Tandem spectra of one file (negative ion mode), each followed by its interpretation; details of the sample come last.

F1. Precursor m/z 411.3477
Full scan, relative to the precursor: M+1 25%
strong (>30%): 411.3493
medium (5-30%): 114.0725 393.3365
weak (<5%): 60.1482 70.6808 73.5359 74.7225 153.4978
The ion is C25H47O4-. A better scan would help confirm this. tR 4.1 min. Collision energy 30.

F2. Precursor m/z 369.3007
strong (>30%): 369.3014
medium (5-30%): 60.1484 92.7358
The ion is C22H41O4-. A better scan would help confirm this. The spectrum may be mixed. tR 4.1 min. Collision energy 30.

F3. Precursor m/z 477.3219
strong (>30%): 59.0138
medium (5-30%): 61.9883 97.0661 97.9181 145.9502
Ion formula probably C28H45O6-. The spectrum may be mixed. tR 4.1 min. Collision energy 30.
Peaks: 59.0138 C2H3O2-; 97.0661 C6H9O-

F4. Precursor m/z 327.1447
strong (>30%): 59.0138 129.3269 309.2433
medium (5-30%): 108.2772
The ion is C16H23O7-. A better scan would help confirm this. The spectrum may be mixed. tR 4.1 min. Collision energy 30.

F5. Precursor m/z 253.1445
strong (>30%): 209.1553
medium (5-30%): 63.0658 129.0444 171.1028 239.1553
Likely formula C14H22O4 ([M-H]-, ion C14H21O4-). The spectrum may be mixed. tR 4.2 min. Collision energy 30.
Chance of each structure for C14H22O4 [M-H]-: C=C1C(=O)OC(CCCCCCCC)C1C(=O)O (0.26); 4-methyl-2-octyl-5-oxo-2H-furan-3-carboxylic acid, CCCCCCCCC1OC(=O)C(C)=C1C(=O)O (0.05); none of these (0.69)
Peaks: 171.1028 C9H15O3- loss of C5H6O; 209.1553 C13H21O2- loss of CO2

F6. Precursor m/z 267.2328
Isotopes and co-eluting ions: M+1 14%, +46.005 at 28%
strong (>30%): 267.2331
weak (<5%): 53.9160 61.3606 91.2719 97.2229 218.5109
The ion is C17H31O2-. A better scan would help confirm this. tR 4.2 min. Collision energy 30.

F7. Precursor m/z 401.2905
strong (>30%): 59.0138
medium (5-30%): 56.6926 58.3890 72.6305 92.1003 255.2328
The ion is C22H41O6-. The spectrum may be mixed. tR 4.2 min. Collision energy 30.
Peaks: 59.0138 C2H3O2-; 255.2328 C16H31O2-

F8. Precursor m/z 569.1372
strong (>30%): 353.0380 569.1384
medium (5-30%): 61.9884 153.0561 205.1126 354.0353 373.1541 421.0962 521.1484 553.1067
Candidate ion formulas, none certain: C23H29N4O9S2- (100% of fragment height). The spectrum may be mixed. tR 4.2 min. Collision energy 30.

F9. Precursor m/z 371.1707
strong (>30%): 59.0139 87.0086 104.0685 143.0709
Ion formula probably C18H27O8-. The spectrum may be mixed. tR 4.2 min. Collision energy 30.
Peaks: 59.0139 C2H3O2-; 87.0086 C3H3O3-; 143.0709 C7H11O3-

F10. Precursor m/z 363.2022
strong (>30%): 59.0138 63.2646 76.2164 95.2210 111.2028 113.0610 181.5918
The ion is C17H31O8-. Much of the strong signal is not assigned to this ion. The spectrum may be mixed. tR 4.2 min. Collision energy 30.

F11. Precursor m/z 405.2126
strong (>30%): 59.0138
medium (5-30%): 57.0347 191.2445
Ion formula probably C19H33O9-. The spectrum may be mixed. tR 4.2 min. Collision energy 30.
Peaks: 57.0347 C3H5O-; 59.0138 C2H3O2-

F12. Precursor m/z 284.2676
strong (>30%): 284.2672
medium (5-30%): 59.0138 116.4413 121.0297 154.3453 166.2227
Ion formula probably C18H35O2-. What was isolated is the M+1 isotope of that ion. tR 4.2 min. Collision energy 30.

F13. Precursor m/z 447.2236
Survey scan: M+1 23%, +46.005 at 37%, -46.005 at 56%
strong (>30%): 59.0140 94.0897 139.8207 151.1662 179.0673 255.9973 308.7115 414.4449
The ion is C21H35O10-. A better scan would help confirm this. Much of the strong signal is not assigned to this ion. tR 4.2 min. Collision energy 30.

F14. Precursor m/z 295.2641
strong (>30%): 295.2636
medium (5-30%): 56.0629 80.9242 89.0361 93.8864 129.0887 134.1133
Ion formula probably C19H35O2-. The spectrum may be mixed. tR 4.2 min. Collision energy 30.

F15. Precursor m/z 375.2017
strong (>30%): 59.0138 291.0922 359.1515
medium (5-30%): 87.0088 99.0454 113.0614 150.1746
Ion formula probably C18H31O8-. The spectrum may be mixed. tR 4.2 min. Collision energy 30.
Peaks: 59.0138 C2H3O2-; 87.0088 C3H3O3-; 99.0454 C5H7O2-; 113.0614 C6H9O2-

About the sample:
Organism: Caenorhabditis elegans
Acquired on: Thermo Orbitrap ID-X Tribrid
Material: whole worms (day 1 adults)
Time: day 1 adult
Genotype: osm-8(dr170) mutant
Medium: NGM plates with OP50, 51 mM NaCl
Method: negative mode lipidomics, C18
Sample: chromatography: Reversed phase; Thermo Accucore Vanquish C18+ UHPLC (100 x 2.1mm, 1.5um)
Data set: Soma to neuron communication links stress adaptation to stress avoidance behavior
